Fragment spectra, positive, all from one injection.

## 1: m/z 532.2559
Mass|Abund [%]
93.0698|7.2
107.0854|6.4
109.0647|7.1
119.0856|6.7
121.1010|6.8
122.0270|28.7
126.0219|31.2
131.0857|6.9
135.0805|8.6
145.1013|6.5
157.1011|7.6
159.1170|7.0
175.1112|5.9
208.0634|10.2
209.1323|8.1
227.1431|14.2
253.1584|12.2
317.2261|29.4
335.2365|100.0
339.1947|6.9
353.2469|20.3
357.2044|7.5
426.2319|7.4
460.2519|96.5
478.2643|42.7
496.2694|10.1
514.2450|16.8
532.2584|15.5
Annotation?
Precursor loses H2O to 514.2450. Small ions: 159.1170 C12H15+, 157.1011 C12H13+, 145.1013 C11H13+, 135.0805 C9H11O+, 131.0857 C10H11+, 121.1010 C9H13+, 119.0856 C9H11+, 109.0647 C7H9O+, 107.0854 C8H11+, 93.0698 C7H9+. Retention 623 s.

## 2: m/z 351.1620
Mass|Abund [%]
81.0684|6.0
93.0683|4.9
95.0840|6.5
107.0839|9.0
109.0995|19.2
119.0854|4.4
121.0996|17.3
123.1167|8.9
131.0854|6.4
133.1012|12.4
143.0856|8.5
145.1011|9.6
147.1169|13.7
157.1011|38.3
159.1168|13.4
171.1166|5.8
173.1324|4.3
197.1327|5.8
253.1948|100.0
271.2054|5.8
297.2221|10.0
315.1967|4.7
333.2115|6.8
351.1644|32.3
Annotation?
Tentative composition C19H27O4S+. Retention 615 s.
Assigned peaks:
- m/z 119.0854 C9H11+
- m/z 123.1167 C9H15+
- m/z 131.0854 C10H11+
- m/z 133.1012 C10H13+
- m/z 143.0856 C11H11+
- m/z 145.1011 C11H13+
- m/z 147.1169 C11H15+
- m/z 157.1011 C12H13+
- m/z 159.1168 C12H15+
- m/z 171.1166 C13H15+
- m/z 173.1324 C13H17+
- m/z 197.1327 C15H17+
- m/z 253.1948 C19H25+ (loss of H2O4S)
- m/z 271.2054 C19H27O+ (loss of SO3)
- m/z 351.1644 C19H27O4S+ precursor

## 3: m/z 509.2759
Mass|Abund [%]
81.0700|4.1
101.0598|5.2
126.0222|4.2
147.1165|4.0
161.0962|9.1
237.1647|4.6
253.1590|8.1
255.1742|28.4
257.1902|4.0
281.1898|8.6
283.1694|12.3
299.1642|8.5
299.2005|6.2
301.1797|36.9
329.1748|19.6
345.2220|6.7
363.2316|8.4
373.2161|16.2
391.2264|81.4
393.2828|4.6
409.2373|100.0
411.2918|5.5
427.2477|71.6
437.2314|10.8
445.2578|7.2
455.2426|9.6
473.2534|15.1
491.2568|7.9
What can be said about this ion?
C27H41O9+; most likely C27H40O9 as [M+H]+. No structure assigned. Retention 628 s.
Assigned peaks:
- m/z 81.0700 C6H9+
- m/z 101.0598 C5H9O2+
- m/z 147.1165 C11H15+
- m/z 161.0962 C11H13O+
- m/z 237.1647 C18H21+
- m/z 253.1590 C18H21O+
- m/z 255.1742 C18H23O+
- m/z 257.1902 C18H25O+
- m/z 281.1898 C20H25O+
- m/z 283.1694 C19H23O2+
- m/z 299.1642 C19H23O3+
- m/z 299.2005 C20H27O2+
- m/z 301.1797 C19H25O3+
- m/z 329.1748 C20H25O4+
- m/z 345.2220 C25H29O+
- m/z 363.2316 C25H31O2+
- m/z 373.2161 C26H29O2+
- m/z 391.2264 C26H31O3+
- m/z 409.2373 C26H33O4+
- m/z 427.2477 C26H35O5+ (loss of CH6O4)
- m/z 437.2314 C27H33O5+ (loss of H8O4)
- m/z 445.2578 C26H37O6+ (loss of CH2O2 + H2O)
- m/z 455.2426 C27H35O6+ (loss of 3 H2O)
- m/z 473.2534 C27H37O7+ (loss of 2 H2O)

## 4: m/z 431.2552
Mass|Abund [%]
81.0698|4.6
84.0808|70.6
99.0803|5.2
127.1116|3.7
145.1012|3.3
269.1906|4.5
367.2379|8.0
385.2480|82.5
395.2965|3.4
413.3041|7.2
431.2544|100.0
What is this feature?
Small ions: 99.0803 C6H11O+, 84.0808 C5H10N+, 81.0698 C6H9+. Possible markers: 84.0808 (lysine or pipecolate immonium). Formula candidates: C24H35N2O5+ 0.48. Retention 614 s.

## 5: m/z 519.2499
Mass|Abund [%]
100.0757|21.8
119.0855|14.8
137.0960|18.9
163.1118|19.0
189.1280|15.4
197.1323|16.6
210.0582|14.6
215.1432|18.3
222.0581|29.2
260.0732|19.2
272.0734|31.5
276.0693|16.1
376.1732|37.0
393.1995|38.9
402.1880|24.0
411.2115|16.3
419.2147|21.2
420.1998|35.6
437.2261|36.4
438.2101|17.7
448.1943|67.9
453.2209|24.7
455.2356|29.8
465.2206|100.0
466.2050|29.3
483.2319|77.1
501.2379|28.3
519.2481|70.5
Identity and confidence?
Small ions: 163.1118 C11H15O+, 137.0960 C9H13O+, 119.0855 C9H11+, 100.0757 C5H10NO+. Retention 612 s.

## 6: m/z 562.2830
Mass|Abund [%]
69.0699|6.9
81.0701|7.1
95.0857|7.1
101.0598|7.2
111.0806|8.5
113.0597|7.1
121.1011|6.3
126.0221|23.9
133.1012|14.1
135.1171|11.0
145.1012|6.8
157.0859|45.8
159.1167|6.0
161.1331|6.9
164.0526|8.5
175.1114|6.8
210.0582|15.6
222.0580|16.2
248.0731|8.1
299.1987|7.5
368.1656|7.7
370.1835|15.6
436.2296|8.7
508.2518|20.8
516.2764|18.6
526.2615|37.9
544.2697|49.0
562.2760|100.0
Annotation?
Precursor loses 2 H2O to 526.2615, 3 H2O to 508.2518. Small ions: 159.1167 C12H15+, 157.0859 C8H13O3+, 145.1012 C11H13+, 135.1171 C10H15+, 133.1012 C10H13+, 121.1011 C9H13+, 113.0597 C6H9O2+, 111.0806 C7H11O+, 101.0598 C5H9O2+, 95.0857 C7H11+, 81.0701 C6H9+, 69.0699 C5H9+. Retention 626 s.

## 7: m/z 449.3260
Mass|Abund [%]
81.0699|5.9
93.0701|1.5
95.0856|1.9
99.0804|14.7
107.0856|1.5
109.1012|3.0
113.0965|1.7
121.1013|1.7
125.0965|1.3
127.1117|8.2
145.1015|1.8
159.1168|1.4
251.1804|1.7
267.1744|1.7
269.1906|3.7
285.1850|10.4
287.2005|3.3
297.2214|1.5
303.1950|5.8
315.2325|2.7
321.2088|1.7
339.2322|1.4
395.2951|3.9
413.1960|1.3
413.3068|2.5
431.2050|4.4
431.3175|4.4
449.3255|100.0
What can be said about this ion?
C27H45O5+; most likely C27H44O5 as [M+H]+. No structure assigned. Class: Steroids and steroid derivatives. Retention 613 s.
Ranked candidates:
- 2-Deoxyecdysone, CC(C(O)CCC(C)(C)O)C1CCC2(O)C3=CC(=O)C4CC(O)CCC4(C)C3CCC12C as [M+H]+, p=0.25
- CC(CO)CCC1OC2CC3C4CC(=O)C5CC(O)C(O)CC5(C)C4CCC3(C)C2C1C as [M+H]+, p=0.12
- CC(C)(O)CCC(O)C(C)(O)C1CCC2C3CC(=O)C4CC(O)C(O)CC4(C)C3CCC21C as [M+H-H2O]+, p=0.06
- CC(C(O)CCC(C)(C)O)C1CCC2(O)C3=CC(=O)C4CCC(O)CC4(C)C3CCC12C as [M+H]+, p=0.04
- other, p=0.53
Assigned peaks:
- m/z 81.0699 C6H9+
- m/z 93.0701 C7H9+
- m/z 95.0856 C7H11+
- m/z 99.0804 C6H11O+
- m/z 107.0856 C8H11+
- m/z 109.1012 C8H13+
- m/z 113.0965 C7H13O+
- m/z 121.1013 C9H13+
- m/z 125.0965 C8H13O+
- m/z 127.1117 C8H15O+
- m/z 145.1015 C11H13+
- m/z 159.1168 C12H15+
- m/z 287.2005 C19H27O2+
- m/z 303.1950 C19H27O3+
- m/z 315.2325 C21H31O2+
- m/z 395.2951 C27H39O2+ (loss of 3 H2O)
- m/z 449.3255 C27H45O5+ precursor

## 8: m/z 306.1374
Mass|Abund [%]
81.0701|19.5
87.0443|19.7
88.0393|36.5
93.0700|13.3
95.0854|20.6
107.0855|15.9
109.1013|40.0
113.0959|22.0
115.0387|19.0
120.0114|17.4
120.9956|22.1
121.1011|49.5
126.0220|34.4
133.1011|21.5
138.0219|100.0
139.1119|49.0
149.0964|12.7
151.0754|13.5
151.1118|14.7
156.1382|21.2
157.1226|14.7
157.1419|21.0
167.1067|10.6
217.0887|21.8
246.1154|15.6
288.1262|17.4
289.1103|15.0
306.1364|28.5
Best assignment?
Tentative composition C13H24NO5S+. Retention 615 s.
Assigned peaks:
- m/z 81.0701 C6H9+
- m/z 87.0443 C4H7O2+
- m/z 88.0393 C3H6NO2+
- m/z 93.0700 C7H9+
- m/z 95.0854 C7H11+
- m/z 107.0855 C8H11+
- m/z 109.1013 C8H13+
- m/z 113.0959 C7H13O+
- m/z 115.0387 C5H7O3+
- m/z 120.0114 C3H6NO2S+
- m/z 120.9956 C3H5O3S+
- m/z 121.1011 C9H13+
- m/z 126.0220 C2H8NO3S+
- m/z 133.1011 C10H13+
- m/z 138.0219 C3H8NO3S+
- m/z 139.1119 C9H15O+
- m/z 149.0964 C10H13O+
- m/z 151.0754 C9H11O2+
- m/z 151.1118 C10H15O+
- m/z 156.1382 C9H18NO+
- m/z 157.1226 C9H17O2+
- m/z 167.1067 C10H15O2+
- m/z 217.0887 C10H17O3S+ (loss of C3H7NO2)
- m/z 246.1154 C11H20NO3S+ (loss of C2H4O2)
- m/z 288.1262 C13H22NO4S+ (loss of H2O)
- m/z 289.1103 C13H21O5S+ (loss of NH3)
- m/z 306.1364 C13H24NO5S+ precursor

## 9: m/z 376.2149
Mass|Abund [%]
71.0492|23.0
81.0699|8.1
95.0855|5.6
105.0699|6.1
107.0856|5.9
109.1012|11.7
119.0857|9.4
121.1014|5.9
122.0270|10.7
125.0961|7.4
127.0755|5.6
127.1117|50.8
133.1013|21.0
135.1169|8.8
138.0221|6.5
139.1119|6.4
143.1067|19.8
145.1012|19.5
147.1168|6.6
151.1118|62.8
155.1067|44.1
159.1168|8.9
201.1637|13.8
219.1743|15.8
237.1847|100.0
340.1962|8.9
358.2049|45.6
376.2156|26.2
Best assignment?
Tentative composition C18H34NO5S+. Retention 625 s.
Assigned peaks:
- m/z 71.0492 C4H7O+
- m/z 81.0699 C6H9+
- m/z 95.0855 C7H11+
- m/z 105.0699 C8H9+
- m/z 107.0856 C8H11+
- m/z 109.1012 C8H13+
- m/z 119.0857 C9H11+
- m/z 121.1014 C9H13+
- m/z 122.0270 C3H8NO2S+
- m/z 125.0961 C8H13O+
- m/z 127.0755 C7H11O2+
- m/z 127.1117 C8H15O+
- m/z 133.1013 C10H13+
- m/z 135.1169 C10H15+
- m/z 138.0221 C3H8NO3S+
- m/z 139.1119 C9H15O+
- m/z 143.1067 C8H15O2+
- m/z 145.1012 C11H13+
- m/z 147.1168 C11H15+
- m/z 151.1118 C10H15O+
- m/z 155.1067 C9H15O2+
- m/z 159.1168 C12H15+
- m/z 201.1637 C15H21+
- m/z 219.1743 C15H23O+
- m/z 237.1847 C15H25O2+
- m/z 358.2049 C18H32NO4S+ (loss of H2O)
- m/z 376.2156 C18H34NO5S+ precursor

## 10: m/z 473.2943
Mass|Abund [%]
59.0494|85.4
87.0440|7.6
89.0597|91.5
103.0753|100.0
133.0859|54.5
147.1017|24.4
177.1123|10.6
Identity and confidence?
Tentatively COCCOCCOCCOCCOCCOCCOCCOCCOCCOCCO (C21H44O11, [M+H]+). Class: Organooxygen compounds. Retention 619 s.
Ranked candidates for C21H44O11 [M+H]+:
- COCCOCCOCCOCCOCCOCCOCCOCCOCCOCCO, p=0.51
- other, p=0.49
Assigned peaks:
- m/z 59.0494 C3H7O+
- m/z 87.0440 C4H7O2+
- m/z 89.0597 C4H9O2+
- m/z 103.0753 C5H11O2+
- m/z 133.0859 C6H13O3+
- m/z 147.1017 C7H15O3+
- m/z 177.1123 C8H17O4+

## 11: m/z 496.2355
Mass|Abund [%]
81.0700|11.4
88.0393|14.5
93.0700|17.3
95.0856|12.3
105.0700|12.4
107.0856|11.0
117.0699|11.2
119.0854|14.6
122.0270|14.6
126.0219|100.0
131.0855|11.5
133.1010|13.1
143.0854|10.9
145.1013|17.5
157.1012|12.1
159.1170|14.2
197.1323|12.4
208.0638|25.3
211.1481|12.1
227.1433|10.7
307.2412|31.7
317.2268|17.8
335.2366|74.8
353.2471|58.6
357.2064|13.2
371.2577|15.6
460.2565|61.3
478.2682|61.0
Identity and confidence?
Small ions: 159.1170 C12H15+, 157.1012 C12H13+, 145.1013 C11H13+, 143.0854 C11H11+, 133.1010 C10H13+, 131.0855 C10H11+, 119.0854 C9H11+, 117.0699 C9H9+, 107.0856 C8H11+, 105.0700 C8H9+, 95.0856 C7H11+, 93.0700 C7H9+, 88.0393 C3H6NO2+, 81.0700 C6H9+. Retention 611 s.

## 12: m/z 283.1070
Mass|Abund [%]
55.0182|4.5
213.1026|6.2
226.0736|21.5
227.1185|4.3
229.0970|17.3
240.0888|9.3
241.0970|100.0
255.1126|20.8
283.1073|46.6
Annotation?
Tentative composition C16H15N2O3+. May be an in-source fragment. Retention 624 s.
Assigned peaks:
- m/z 55.0182 C3H3O+
- m/z 213.1026 C13H13N2O+ (loss of C3H2O2)
- m/z 226.0736 C13H10N2O2+•
- m/z 227.1185 C14H15N2O+ (loss of C2O2)
- m/z 229.0970 C13H13N2O2+ (loss of C3H2O)
- m/z 241.0970 C14H13N2O2+ (loss of C2H2O)
- m/z 255.1126 C15H15N2O2+ (loss of CO)
- m/z 283.1073 C16H15N2O3+ precursor

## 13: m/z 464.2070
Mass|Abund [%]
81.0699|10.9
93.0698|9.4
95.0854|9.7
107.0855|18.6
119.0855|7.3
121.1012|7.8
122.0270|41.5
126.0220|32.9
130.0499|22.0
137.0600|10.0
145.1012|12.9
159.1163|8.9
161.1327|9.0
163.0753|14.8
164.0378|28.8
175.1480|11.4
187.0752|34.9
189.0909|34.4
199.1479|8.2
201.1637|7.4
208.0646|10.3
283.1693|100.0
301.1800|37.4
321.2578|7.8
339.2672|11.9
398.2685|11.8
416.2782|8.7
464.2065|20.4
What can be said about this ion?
Small ions: 161.1327 C12H17+, 159.1163 C12H15+, 145.1012 C11H13+, 137.0600 C8H9O2+, 130.0499 C5H8NO3+, 121.1012 C9H13+, 119.0855 C9H11+, 107.0855 C8H11+, 95.0854 C7H11+, 93.0698 C7H9+, 81.0699 C6H9+. Retention 611 s.

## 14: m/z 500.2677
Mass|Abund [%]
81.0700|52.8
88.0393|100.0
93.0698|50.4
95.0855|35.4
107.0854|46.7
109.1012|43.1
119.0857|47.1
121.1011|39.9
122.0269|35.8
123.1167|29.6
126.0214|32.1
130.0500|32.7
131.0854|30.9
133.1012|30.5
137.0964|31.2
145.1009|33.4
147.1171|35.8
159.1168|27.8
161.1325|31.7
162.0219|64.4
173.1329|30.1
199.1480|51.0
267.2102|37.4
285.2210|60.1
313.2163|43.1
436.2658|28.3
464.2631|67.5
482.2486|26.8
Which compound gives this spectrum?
Formula candidates: C25H42NO7S+ 0.78. Assuming C25H42NO7S+: fragments: 464.2631 C25H38NO7+, 313.2163 C21H29O2+, 285.2210 C20H29O+, 267.2102 C20H27+, 199.1480 C15H19+, 173.1329 C13H17+, 162.0219 C5H8NO3S+, 161.1325 C12H17+, 159.1168 C12H15+, 147.1171 C11H15+, 145.1009 C11H13+, 137.0964 C9H13O+, 133.1012 C10H13+, 131.0854 C10H11+, 130.0500 C5H8NO3+, 126.0214 C2H8NO3S+, 123.1167 C9H15+, 122.0269 C3H8NO2S+, 121.1011 C9H13+, 119.0857 C9H11+, 109.1012 C8H13+, 107.0854 C8H11+, 95.0855 C7H11+, 93.0698 C7H9+, 88.0393 C3H6NO2+, 81.0700 C6H9+. Retention 625 s.

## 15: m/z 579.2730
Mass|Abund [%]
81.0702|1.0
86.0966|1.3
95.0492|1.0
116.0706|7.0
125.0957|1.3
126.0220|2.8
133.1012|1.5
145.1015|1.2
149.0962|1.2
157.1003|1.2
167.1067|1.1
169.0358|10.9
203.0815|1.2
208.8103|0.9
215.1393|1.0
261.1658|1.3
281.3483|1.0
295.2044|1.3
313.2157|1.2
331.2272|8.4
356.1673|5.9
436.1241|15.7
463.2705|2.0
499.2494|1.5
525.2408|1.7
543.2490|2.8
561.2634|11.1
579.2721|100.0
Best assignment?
Precursor loses H2O to 561.2634, 3 H2O to 525.2408. Small ions: 149.0962 C10H13O+, 145.1015 C11H13+, 133.1012 C10H13+, 125.0957 C8H13O+, 116.0706 C5H10NO2+, 95.0492 C6H7O+, 86.0966 C5H12N+, 81.0702 C6H9+. Retention 612 s.

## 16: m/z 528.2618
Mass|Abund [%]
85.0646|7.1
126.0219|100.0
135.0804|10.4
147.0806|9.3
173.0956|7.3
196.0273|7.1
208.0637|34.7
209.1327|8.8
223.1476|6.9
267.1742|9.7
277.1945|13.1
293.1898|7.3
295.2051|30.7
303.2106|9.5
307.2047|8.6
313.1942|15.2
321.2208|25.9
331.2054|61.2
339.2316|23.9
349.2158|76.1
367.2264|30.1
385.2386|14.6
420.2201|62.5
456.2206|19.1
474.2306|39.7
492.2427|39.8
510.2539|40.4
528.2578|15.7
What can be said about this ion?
C26H42NO8S+; most likely C26H41NO8S as [M+H]+. No structure assigned. Class: Steroids and steroid derivatives. Retention 615 s.
Ranked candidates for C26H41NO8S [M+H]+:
- CC(CCC(=O)NCCS(=O)(=O)O)C1CCC2C3C(=O)CC4CC(O)CC(=O)C4(C)C3CC(O)C12C (in silico), p=0.13
- other, p=0.87
Assigned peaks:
- m/z 85.0646 C5H9O+
- m/z 126.0219 C2H8NO3S+
- m/z 135.0804 C9H11O+
- m/z 147.0806 C10H11O+
- m/z 173.0956 C12H13O+
- m/z 196.0273 C5H10NO5S+
- m/z 208.0637 C7H14NO4S+
- m/z 209.1327 C16H17+
- m/z 223.1476 C17H19+
- m/z 267.1742 C19H23O+
- m/z 277.1945 C21H25+
- m/z 295.2051 C21H27O+
- m/z 303.2106 C23H27+
- m/z 313.1942 C24H25+
- m/z 321.2208 C23H29O+
- m/z 331.2054 C24H27O+
- m/z 339.2316 C23H31O2+
- m/z 349.2158 C24H29O2+
- m/z 367.2264 C24H31O3+
- m/z 385.2386 C24H33O4+
- m/z 420.2201 C23H34NO4S+
- m/z 456.2206 C26H34NO4S+ (loss of H8O4)
- m/z 474.2306 C26H36NO5S+ (loss of 3 H2O)
- m/z 492.2427 C26H38NO6S+ (loss of 2 H2O)
- m/z 528.2578 C26H42NO8S+ precursor

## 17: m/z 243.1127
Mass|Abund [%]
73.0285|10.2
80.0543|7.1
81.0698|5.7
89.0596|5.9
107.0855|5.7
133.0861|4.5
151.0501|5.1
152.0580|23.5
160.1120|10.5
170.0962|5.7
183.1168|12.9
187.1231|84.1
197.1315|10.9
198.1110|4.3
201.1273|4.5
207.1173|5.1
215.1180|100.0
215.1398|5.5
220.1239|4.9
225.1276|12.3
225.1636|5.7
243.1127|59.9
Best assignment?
Tentative composition C14H15N2O2+. The call may need more than this one scan. Retention 619 s.
Ranked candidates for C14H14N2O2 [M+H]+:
- O=C1NC(=Cc2ccccc2)C(=O)N2CCCC12, p=0.30
- other, p=0.70
Assigned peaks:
- m/z 73.0285 C3H5O2+
- m/z 81.0698 C6H9+
- m/z 107.0855 C8H11+
- m/z 151.0501 C7H7N2O2+ (loss of C7H8)
- m/z 152.0580 C7H8N2O2+•
- m/z 160.1120 C11H14N+ (loss of C3HNO2)
- m/z 170.0962 C12H12N+ (loss of C2H3NO2)
- m/z 187.1231 C12H15N2+ (loss of C2O2)
- m/z 215.1180 C13H15N2O+ (loss of CO)
- m/z 243.1127 C14H15N2O2+ precursor

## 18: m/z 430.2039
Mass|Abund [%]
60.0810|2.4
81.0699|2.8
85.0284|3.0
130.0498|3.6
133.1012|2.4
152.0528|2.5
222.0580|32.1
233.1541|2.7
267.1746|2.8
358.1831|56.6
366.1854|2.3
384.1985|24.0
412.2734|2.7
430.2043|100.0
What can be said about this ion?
C24H32NO4S+; most likely C24H31NO4S as [M+H]+. No structure assigned. Retention 616 s.
Assigned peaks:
- m/z 60.0810 C3H10N+
- m/z 81.0699 C6H9+
- m/z 85.0284 C4H5O2+
- m/z 130.0498 C5H8NO3+
- m/z 133.1012 C10H13+
- m/z 152.0528 C8H10NS+
- m/z 222.0580 C11H12NO2S+
- m/z 233.1541 C15H21O2+
- m/z 267.1746 C19H23O+
- m/z 358.1831 C21H28NO2S+ (loss of C3H4O2)
- m/z 384.1985 C23H30NO2S+ (loss of CH2O2)
- m/z 430.2043 C24H32NO4S+ precursor

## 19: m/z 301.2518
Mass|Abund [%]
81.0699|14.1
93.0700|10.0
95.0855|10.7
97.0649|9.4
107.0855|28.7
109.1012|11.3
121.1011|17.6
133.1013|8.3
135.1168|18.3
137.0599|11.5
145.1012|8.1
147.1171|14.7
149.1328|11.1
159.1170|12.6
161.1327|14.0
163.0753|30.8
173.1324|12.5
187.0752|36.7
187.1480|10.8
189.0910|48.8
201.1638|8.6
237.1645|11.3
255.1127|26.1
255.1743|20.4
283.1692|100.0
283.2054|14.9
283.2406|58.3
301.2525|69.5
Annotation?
Tentative composition C21H33O+. Retention 617 s.

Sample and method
Organism: Homo sapiens
Preparation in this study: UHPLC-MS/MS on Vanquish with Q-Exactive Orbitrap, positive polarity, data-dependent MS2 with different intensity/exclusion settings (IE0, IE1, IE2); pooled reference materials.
This injection: method: LC-MS/MS positive, data-dependent MS2 setting IE1; material: meconium
Title: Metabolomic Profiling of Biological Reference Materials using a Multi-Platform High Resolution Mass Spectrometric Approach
